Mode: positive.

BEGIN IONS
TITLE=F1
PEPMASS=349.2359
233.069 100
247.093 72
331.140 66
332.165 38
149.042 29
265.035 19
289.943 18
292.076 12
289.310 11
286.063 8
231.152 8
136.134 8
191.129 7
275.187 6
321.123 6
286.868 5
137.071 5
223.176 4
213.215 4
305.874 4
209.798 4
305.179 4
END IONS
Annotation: Ion formula probably C21H33O4+. A better scan would help confirm this. Much of the strong signal is not assigned to this ion. Elutes at 0.6 min.

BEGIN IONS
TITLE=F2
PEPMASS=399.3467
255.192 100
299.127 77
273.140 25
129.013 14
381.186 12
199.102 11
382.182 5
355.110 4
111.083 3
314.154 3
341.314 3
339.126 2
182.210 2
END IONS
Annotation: The ion is C24H47O4+. A better scan would help confirm this. Much of the strong signal is not assigned to this ion. Elutes at 5.1 min.

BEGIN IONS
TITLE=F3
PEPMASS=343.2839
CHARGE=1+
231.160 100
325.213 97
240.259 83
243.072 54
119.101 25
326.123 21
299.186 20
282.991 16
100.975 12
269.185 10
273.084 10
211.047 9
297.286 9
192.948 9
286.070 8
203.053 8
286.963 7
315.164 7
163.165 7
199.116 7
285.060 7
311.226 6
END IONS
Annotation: Ion formula probably C20H39O4+. Much of the strong signal is not assigned to this ion. Elutes at 5.2 min.

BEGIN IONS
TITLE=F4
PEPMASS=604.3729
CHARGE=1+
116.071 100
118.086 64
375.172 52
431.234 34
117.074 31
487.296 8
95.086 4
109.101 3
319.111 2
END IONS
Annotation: Low-mass fragments fit 118.086 C5H12NO2+, 116.071 C5H10NO2+. No formula scored well. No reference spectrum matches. Elutes at 2.9 min.

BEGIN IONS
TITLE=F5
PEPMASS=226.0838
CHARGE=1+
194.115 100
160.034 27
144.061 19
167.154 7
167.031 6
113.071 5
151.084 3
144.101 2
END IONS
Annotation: Low-mass fragments fit 113.071 C5H9N2O+. No formula scored well. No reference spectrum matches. Elutes at 3.2 min.

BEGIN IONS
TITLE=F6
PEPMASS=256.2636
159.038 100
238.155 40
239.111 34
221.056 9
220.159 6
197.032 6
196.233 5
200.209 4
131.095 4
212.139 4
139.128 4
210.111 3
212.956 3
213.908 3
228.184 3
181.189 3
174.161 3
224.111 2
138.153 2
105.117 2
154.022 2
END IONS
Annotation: Ion formula probably C16H34NO+. Much of the strong signal is not assigned to this ion. Elutes at 5.0 min.

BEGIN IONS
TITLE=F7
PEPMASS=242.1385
242.138 100 precursor
198.112 63 C10H16NO3+ (loss of C2H4O)
126.091 14 C7H12NO+ (loss of C5H8O3)
154.086 10 C8H12NO2+ (loss of C4H8O2)
225.148 1
END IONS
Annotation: Ion formula probably C12H20NO4+. Confidence 0.65. Elutes at 4.2 min.

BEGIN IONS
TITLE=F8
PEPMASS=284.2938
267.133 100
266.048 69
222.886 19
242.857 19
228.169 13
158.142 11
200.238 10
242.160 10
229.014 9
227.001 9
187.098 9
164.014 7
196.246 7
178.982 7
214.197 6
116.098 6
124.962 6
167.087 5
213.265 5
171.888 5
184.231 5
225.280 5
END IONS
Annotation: Ion formula probably C18H38NO+. A better scan would help confirm this. Elutes at 0.5 min.

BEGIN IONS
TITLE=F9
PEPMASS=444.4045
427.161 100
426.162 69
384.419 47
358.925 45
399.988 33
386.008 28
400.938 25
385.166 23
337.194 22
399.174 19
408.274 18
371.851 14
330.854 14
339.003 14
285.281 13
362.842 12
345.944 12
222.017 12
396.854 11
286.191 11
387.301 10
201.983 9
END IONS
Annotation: Ion formula probably C26H54NO4+. Much of the strong signal is not assigned to this ion. Elutes at 2.1 min.

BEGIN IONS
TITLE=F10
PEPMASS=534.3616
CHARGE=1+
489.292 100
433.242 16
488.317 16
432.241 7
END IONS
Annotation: Ranked ion formulas (unconfirmed): C31H52NO4S+, score 0.17; C25H53NNaO9+, score 0.10. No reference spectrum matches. Elutes at 2.8 min.

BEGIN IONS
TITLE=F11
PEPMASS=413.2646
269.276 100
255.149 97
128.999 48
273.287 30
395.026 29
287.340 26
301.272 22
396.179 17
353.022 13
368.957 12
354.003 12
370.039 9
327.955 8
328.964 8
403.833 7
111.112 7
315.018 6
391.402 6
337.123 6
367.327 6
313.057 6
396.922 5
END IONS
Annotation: The ion is C24H38NaO4+. A better scan would help confirm this. Much of the strong signal is not assigned to this ion. Elutes at 0.8 min.

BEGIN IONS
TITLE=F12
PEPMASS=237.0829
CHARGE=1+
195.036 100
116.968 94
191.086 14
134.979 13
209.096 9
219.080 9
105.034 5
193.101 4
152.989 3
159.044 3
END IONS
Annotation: Reads as calcium adduct ion (CaC8H21O3S+). A better scan would help confirm this. Confidence 0.91. Elutes at 6.0 min.

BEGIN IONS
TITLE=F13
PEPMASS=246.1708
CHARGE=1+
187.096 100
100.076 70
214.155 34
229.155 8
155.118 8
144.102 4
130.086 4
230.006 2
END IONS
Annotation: Losses from the precursor: C3H9N to 187.096. Low-mass fragments fit 100.076 C5H10NO+. No formula scored well. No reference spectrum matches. Elutes at 3.8 min.

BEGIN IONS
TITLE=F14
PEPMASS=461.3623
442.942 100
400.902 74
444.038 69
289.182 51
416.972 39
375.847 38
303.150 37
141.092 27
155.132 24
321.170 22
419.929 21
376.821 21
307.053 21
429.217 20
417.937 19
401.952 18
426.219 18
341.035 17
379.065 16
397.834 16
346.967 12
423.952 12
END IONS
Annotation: Ion formula probably C29H49O4+. Much of the strong signal is not assigned to this ion. Elutes at 2.0 min.

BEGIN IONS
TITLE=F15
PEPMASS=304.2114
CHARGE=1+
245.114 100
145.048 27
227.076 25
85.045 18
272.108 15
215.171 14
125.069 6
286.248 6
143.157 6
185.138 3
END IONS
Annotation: The ion is C15H30NO5+. A better scan would help confirm this. Much of the strong signal is not assigned to this ion. Elutes at 3.6 min.

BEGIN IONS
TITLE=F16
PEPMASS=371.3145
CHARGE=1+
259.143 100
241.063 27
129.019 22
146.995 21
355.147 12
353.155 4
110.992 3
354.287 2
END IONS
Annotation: Ion formula probably C22H43O4+. A better scan would help confirm this. Much of the strong signal is not assigned to this ion. Elutes at 2.3 min.

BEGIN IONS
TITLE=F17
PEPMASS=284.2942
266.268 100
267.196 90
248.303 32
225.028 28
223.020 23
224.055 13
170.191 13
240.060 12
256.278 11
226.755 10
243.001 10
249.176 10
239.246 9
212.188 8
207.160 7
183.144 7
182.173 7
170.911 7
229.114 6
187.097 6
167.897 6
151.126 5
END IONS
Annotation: Ion formula probably C18H38NO+. Elutes at 1.7 min.

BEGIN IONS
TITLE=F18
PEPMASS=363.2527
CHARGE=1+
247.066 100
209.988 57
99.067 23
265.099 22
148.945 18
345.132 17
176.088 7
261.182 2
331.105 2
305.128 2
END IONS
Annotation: Ion formula probably C22H35O4+. A better scan would help confirm this. Much of the strong signal is not assigned to this ion. Elutes at 3.5 min.

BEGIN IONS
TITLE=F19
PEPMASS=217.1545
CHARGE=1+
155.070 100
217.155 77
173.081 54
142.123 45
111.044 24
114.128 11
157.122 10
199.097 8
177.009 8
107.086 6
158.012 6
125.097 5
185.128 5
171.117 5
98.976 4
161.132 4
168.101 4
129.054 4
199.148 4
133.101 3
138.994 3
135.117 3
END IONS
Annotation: Ion formula probably C10H21N2O3+. The call may need more than this one scan. Elutes at 4.8 min.

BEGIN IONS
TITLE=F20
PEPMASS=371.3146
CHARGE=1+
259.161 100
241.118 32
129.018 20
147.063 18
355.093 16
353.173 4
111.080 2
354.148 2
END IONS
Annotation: Ion formula probably C22H43O4+. A better scan would help confirm this. Much of the strong signal is not assigned to this ion. Elutes at 1.3 min.

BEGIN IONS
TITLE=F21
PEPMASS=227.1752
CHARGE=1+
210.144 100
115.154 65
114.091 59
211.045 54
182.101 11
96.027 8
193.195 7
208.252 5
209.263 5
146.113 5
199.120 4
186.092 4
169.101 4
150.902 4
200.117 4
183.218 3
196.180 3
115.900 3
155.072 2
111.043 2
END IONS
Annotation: Ion formula probably C12H23N2O2+. Much of the strong signal is not assigned to this ion. Elutes at 3.7 min.

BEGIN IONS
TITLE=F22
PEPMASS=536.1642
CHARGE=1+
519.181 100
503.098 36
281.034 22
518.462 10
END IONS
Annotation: Likely siloxane background ion. A better scan would help confirm this. Confidence 0.93. Elutes at 1.5 min.

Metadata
Species: Homo sapiens
MS platform: LTQ Orbitrap Velos
Method: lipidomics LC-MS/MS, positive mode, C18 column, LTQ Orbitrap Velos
Material: cultured lung cells, lipid extract
Time: 0 h
Extract: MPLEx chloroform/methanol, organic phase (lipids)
Treatment: pandemic H1N1 influenza virus (Cal04)
Strain: Calu-3
Project: Human Calu-3 cell lipidome response to H1N1
Repository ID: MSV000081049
